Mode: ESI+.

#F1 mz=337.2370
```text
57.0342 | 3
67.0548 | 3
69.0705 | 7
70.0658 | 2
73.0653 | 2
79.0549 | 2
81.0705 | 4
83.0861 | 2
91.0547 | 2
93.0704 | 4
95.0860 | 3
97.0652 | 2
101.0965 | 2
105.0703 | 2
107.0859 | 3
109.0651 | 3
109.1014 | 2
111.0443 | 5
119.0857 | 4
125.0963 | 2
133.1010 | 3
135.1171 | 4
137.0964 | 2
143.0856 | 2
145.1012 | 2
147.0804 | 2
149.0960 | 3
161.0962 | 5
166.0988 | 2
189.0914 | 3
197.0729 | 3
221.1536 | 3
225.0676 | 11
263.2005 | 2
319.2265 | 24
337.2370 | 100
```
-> Neutral losses: H2O to 319.2265. Main product ions: 161.0962 C11H13O+, 111.0443 C6H7O2+, 69.0705 C5H9+. Ion C20H33O4+, likely [M+H]+ of C20H32O4; structure open. Retention time: 677 s.

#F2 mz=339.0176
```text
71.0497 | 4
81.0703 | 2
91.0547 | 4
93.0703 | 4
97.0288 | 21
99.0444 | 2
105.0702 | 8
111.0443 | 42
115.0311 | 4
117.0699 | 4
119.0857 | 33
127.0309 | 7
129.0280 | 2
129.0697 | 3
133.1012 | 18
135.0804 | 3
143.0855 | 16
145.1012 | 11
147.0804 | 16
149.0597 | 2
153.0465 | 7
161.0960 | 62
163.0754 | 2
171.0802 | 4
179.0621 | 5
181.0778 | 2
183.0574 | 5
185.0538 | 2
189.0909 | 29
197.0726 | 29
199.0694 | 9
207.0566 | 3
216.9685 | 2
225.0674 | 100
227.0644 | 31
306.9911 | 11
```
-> Fragments with one fitting formula: 133.1012 C10H13+, 119.0857 C9H11+, 111.0443 C6H7O2+, 105.0702 C8H9+, 97.0288 C5H5O2+. Formula: undetermined. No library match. Retention time: 674 s.

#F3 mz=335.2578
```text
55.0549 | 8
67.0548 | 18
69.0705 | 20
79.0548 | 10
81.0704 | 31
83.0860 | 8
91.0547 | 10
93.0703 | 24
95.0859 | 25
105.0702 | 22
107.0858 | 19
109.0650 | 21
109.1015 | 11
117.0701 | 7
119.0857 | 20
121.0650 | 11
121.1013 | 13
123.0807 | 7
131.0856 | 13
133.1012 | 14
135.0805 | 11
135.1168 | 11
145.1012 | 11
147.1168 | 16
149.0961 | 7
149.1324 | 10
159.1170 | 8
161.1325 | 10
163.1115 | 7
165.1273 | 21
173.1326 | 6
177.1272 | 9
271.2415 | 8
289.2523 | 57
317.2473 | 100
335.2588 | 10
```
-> Neutral losses: H2O to 317.2473, CH2O2 to 289.2523. Fragments: 95.0859 C7H11+, 93.0703 C7H9+, 81.0704 C6H9+. Ion formula C21H35O3+; adduct and structure open. Retention time: 668 s.

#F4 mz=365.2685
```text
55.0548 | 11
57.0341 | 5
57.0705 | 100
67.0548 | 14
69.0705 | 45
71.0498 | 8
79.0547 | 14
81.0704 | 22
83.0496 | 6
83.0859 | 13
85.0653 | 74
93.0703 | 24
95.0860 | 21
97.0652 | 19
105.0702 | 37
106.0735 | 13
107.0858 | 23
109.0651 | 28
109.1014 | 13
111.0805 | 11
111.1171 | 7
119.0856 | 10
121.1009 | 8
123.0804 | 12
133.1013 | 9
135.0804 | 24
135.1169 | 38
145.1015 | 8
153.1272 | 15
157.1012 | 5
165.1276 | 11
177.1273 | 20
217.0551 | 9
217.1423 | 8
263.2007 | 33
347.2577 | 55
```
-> Fragments: 135.1169 C10H15+, 85.0653 C5H9O+, 69.0705 C5H9+, 57.0705 C4H9+. Ion C22H37O4+, likely [M+H]+ of C22H36O4; structure open. Retention time: 669 s.

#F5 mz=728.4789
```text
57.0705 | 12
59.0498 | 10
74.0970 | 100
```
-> Fragments with one fitting formula: 74.0970 C4H12N+. Ranked ion formulas (unconfirmed): C35H70NO14+, score 0.36. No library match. Retention time: 676 s.

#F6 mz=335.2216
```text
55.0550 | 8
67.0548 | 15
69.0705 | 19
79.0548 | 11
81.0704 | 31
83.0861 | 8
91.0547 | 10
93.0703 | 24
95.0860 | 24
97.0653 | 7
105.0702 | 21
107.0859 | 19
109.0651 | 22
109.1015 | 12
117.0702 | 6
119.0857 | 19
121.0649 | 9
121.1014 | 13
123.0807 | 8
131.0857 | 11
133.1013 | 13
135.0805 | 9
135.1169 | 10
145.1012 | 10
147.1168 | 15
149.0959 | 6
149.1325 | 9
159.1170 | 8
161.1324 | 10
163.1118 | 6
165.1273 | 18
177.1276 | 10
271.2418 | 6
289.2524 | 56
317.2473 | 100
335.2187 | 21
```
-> Ion formula probably C20H31O4+. Another ion of the same compound would help confirm this. Retention time: 668 s.

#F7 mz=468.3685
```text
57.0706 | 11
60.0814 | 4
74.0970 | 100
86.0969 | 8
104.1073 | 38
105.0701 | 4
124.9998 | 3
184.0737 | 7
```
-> Ion formula probably C27H50NO5+. This spectrum alone may not be enough to confirm it. Retention time: 670 s.

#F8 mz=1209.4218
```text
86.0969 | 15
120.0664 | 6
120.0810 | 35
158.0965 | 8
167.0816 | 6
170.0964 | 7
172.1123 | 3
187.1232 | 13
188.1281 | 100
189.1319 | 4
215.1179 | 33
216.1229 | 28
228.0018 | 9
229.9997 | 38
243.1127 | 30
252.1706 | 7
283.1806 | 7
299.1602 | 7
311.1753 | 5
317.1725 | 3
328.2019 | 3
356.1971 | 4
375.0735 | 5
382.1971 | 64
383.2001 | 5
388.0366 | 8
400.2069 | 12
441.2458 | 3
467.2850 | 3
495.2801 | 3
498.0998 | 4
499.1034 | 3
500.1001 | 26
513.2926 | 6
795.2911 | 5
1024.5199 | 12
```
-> Fragments with one fitting formula: 170.0964 C12H12N+, 167.0816 C8H11N2O2+, 158.0965 C11H12N+, 120.0810 C8H10N+, 86.0969 C5H12N+. Possible markers: 120.0810 (phenylalanine immonium), 86.0969 (leucine or isoleucine immonium). Formula: undetermined. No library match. Retention time: 670 s.

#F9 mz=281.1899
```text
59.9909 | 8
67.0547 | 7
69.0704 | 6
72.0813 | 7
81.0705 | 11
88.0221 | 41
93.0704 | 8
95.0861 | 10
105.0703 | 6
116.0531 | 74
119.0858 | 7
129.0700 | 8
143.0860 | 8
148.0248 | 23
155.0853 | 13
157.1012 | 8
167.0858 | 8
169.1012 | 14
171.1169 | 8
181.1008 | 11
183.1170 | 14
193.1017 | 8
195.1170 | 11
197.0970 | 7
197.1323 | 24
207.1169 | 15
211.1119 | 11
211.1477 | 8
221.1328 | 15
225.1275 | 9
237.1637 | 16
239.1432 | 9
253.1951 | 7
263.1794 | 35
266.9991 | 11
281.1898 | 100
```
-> Neutral losses: H2O to 263.1794, C3H6 to 239.1432, C4H8 to 225.1275. Main product ions: 263.1794 C20H23+, 197.1323 C15H17+. Ion formula probably C20H25O+. Retention time: 670 s.

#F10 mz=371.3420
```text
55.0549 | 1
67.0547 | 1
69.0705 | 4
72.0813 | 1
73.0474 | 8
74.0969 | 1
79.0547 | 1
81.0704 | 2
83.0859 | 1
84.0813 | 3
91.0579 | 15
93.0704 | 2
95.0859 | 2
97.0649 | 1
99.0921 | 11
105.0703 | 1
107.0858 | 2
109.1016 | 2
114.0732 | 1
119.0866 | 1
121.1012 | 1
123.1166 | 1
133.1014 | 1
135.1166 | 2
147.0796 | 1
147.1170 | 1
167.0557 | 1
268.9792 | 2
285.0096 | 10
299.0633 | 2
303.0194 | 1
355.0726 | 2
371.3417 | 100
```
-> Fragments with one fitting formula: 99.0921 C5H11N2+, 95.0859 C7H11+, 84.0813 C5H10N+, 81.0704 C6H9+, 69.0705 C5H9+. Possible markers: 84.0813 (lysine or pipecolate immonium). Formula: undetermined. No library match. Retention time: 671 s.

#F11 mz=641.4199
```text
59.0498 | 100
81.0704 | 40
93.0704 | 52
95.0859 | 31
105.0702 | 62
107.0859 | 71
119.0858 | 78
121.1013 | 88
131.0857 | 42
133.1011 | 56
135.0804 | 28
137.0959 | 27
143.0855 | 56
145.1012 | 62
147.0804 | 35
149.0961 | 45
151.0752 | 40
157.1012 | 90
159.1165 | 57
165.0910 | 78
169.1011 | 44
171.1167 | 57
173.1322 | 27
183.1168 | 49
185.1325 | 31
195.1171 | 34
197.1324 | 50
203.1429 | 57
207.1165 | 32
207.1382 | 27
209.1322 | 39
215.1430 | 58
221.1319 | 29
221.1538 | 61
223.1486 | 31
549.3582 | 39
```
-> Assigned ions: 157.1012 C12H13+, 59.0498 C3H7O+. Ion C42H57O5+, likely [M+H]+ of C42H56O5; structure open. Retention time: 677 s.

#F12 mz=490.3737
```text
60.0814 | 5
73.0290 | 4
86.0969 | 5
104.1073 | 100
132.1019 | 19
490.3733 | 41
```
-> [M+H]+ of C26H51NO7; probably LDGCC 16:0, CCCCCCCCCCCCCCCC(=O)OCC(O)COC(OCC[N+](C)(C)C)C(=O)[O-] or a near isomer. Retention time: 668 s.
Candidates for C26H51NO7 [M+H]+, with the chance of each: LDGCC 16:0, CCCCCCCCCCCCCCCC(=O)OCC(O)COC(OCC[N+](C)(C)C)C(=O)[O-] (0.84); none of these (0.16)

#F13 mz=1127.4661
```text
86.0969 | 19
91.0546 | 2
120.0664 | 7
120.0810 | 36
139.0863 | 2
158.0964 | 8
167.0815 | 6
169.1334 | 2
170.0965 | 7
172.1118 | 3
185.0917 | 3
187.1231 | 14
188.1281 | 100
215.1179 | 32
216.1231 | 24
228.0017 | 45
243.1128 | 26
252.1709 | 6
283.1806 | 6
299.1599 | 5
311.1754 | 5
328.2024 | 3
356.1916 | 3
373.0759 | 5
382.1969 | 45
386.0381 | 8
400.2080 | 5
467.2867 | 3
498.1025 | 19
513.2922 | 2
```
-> Fragments with one fitting formula: 170.0965 C12H12N+, 167.0815 C8H11N2O2+, 158.0964 C11H12N+, 120.0810 C8H10N+, 86.0969 C5H12N+. Possible markers: 120.0810 (phenylalanine immonium), 86.0969 (leucine or isoleucine immonium). Formula: undetermined. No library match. Retention time: 671 s.

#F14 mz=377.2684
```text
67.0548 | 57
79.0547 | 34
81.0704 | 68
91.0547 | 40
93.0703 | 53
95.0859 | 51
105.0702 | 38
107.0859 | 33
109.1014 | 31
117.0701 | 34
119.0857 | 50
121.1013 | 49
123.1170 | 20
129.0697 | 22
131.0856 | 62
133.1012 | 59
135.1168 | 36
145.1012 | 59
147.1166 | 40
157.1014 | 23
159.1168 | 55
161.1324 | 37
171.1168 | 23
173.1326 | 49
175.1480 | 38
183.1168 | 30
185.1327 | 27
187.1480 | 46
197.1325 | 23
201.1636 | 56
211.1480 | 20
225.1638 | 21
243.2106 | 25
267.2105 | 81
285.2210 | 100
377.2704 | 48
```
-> Main product ions: 285.2210 C20H29O+, 267.2105 C20H27+, 81.0704 C6H9+. Probably MG 20:5, C23H36O4, as [M+H]+. Retention time: 676 s.

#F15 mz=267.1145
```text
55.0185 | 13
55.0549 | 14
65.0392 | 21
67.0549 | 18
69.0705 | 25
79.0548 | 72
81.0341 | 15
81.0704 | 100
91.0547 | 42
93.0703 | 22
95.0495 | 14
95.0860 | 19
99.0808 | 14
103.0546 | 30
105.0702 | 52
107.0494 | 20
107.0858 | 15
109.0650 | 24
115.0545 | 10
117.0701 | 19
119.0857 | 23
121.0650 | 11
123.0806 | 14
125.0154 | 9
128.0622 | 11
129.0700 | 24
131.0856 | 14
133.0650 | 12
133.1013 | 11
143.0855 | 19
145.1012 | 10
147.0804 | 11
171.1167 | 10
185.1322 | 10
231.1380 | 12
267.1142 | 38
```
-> Neutral losses: HCl to 231.1380. Peaks explained: 105.0702 C8H9+, 91.0547 C7H7+, 81.0704 C6H9+, 79.0548 C6H7+. Ion formula probably C15H20ClO2+. Retention time: 666 s.

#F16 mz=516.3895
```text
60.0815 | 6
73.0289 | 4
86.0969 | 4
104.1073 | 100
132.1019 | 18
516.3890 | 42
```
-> Fragment formulas: 132.1019 C6H14NO2+, 104.1073 C5H14NO+. Tentatively LDGCC 18:1, CCCCCCCCC=CCCCCCCCC(=O)OCC(O)COC(OCC[N+](C)(C)C)C(=O)[O-] or a related isomer (C28H53NO7, [M+H]+). Retention time: 673 s.
Candidates for C28H53NO7 [M+H]+, with the chance of each: LDGCC 18:1, CCCCCCCCC=CCCCCCCCC(=O)OCC(O)COC(OCC[N+](C)(C)C)C(=O)[O-] (0.63); none of these (0.37)

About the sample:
Organism or sample type: Rivularia sp.
Acquired on: Q Exactive HF
Run details: material: cyanobacterial biofilm crude extract
Title: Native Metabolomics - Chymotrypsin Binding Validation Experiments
